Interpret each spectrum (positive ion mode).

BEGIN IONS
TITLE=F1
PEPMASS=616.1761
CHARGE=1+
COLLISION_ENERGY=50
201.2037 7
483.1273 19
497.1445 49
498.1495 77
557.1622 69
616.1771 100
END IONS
Tentative formulas, best first: C28H30N3O13+ 0.38. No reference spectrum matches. tR 9.0 min.

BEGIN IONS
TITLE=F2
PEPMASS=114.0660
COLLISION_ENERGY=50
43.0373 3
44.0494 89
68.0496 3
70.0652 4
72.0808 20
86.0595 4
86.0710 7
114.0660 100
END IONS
[M+H]+ of C4H7N3O, probably Creatinine, CN1CC(=O)NC1=N. Likely class: Carboxylic acids and derivatives. (p = 0.87). tR 9.0 min.
Peak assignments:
- 44.0494 C2H6N+ loss of C2H2N2O
- 86.0710 C3H8N3+ loss of CO
- 114.0660 C4H8N3O+ precursor
Candidates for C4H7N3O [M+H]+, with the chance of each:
- Creatinine, CN1CC(=O)NC1=N, p=87%
- none of these, p=13%

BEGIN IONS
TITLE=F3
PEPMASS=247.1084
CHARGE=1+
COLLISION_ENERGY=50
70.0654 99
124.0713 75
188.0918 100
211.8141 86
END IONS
Composition C8H20N2NaO3S+; not identified further. This scan alone may not settle the call. Much of the strong signal is not assigned to this ion. The spectrum may be mixed. tR 9.1 min.

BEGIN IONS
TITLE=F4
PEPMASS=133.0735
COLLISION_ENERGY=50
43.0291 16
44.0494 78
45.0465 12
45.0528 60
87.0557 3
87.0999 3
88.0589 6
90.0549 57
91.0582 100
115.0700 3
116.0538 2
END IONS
By mass alone: 90.0549 C3H8NO2+, 44.0494 C2H6N+. No confident formula. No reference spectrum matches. The spectrum may be mixed. tR 9.1 min.

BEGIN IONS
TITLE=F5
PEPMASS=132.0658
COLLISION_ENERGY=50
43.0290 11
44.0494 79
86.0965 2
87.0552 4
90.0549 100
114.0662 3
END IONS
Mass differences fit C2H2O to 90.0549. By mass alone: 90.0549 C3H8NO2+, 44.0494 C2H6N+. No confident formula. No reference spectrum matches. The spectrum may be mixed. tR 9.1 min.

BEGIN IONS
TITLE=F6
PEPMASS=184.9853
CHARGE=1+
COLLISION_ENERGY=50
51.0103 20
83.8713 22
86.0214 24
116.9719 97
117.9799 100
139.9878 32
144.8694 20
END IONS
Reads as inorganic or metal-containing ion. (p = 0.65). tR 9.1 min.

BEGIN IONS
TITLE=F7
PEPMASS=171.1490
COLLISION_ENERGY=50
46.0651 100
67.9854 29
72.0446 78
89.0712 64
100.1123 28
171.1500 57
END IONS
Ion C9H19N2O+, likely [M+H]+ of C9H18N2O; structure open. (p = 0.84). tR 9.1 min.
Peak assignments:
- 46.0651 C2H8N+ loss of C7H11NO
- 72.0446 C3H6NO+ loss of C6H13N
- 89.0712 C3H9N2O+ loss of C6H10
- 100.1123 C6H14N+ loss of C3H5NO
- 171.1500 C9H19N2O+ precursor
Candidates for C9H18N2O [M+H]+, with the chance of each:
- 1-Cyclohexyl-3-ethylurea, CCNC(=O)NC1CCCCC1, p=15%
- 3-Cyclohexyl-1,1-dimethylurea, CN(C)C(=O)NC1CCCCC1, p=6%
- none of these, p=79%

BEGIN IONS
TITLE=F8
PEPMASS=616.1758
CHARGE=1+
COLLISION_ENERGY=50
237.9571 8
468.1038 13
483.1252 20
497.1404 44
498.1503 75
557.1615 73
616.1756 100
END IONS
Tentative formulas, best first: C24H36NNaO14P+ 0.25. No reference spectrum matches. tR 9.1 min.

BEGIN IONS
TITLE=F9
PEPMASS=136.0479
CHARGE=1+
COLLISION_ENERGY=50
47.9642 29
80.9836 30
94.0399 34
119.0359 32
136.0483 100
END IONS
Composition C4H7N3NaO+; not identified further. This ion alone may not settle the call. tR 9.1 min.

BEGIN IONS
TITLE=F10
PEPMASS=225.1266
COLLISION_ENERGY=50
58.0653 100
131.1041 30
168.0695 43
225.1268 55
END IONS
Composition C8H21N2O3S+; not identified further. This scan alone may not settle the call. (p = 0.97). tR 9.0 min.
Peak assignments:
- 58.0653 C3H8N+ loss of C5H13NO3S
- 168.0695 C5H14NO3S+ loss of C3H7N
- 225.1268 C8H21N2O3S+ precursor
Candidates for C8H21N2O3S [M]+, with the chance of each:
- 3-aminopropyl-dimethyl-(3-sulfopropyl)azanium, C[N+](C)(CCCN)CCCS(=O)(=O)O, p=30%
- none of these, p=70%

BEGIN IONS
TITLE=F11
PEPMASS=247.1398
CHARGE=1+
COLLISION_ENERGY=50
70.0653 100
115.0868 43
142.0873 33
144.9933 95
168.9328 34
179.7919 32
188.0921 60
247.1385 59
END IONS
Best ion formula, uncertain: C9H19N4O4+. This scan alone may not settle the call. (p = 0.87) The spectrum may be mixed. tR 9.0 min.
Peak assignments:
- 70.0653 C4H8N+ loss of C5H11N3O4
- 115.0868 C5H11N2O+ loss of C4H8N2O3
- 188.0921 C8H14NO4+ loss of CH5N3
- 247.1385 C9H19N4O4+ precursor

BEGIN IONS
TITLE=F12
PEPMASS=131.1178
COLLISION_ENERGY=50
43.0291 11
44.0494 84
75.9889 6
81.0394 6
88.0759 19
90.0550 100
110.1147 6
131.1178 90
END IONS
Composition C6H15N2O+; not identified further. (p = 0.98). tR 9.1 min.
Peak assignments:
- 44.0494 C2H6N+ loss of C4H9NO
- 88.0759 C4H10NO+ loss of C2H5N
- 131.1178 C6H15N2O+ precursor

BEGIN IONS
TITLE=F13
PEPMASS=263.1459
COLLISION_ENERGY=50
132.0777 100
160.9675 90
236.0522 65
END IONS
Composition C8H19N6O4+; not identified further. This ion alone may not settle the call. The spectrum may be mixed. tR 9.1 min.

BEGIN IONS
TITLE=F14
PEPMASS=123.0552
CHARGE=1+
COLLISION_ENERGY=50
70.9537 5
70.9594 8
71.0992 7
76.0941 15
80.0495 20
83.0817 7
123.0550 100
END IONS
[M+H]+ of C6H6N2O; best candidate, uncertain: Nicotinamide, NC(=O)c1cccnc1. tR 9.1 min.

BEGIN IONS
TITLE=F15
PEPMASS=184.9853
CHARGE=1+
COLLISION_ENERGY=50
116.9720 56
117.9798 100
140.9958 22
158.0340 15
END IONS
Reads as inorganic or metal-containing ion. (p = 0.65). tR 9.0 min.

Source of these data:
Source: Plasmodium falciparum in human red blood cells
Instrument: Thermo Orbitrap Exploris 240
This injection: dose: 41 µM; strain: PfD7-GFP; material: red blood cells; health: infected; time: 12 h; chromatography: HILIC; Atlantis Premier BEH Z-HILIC (100 x 2.1mm, 1.7um)
Project: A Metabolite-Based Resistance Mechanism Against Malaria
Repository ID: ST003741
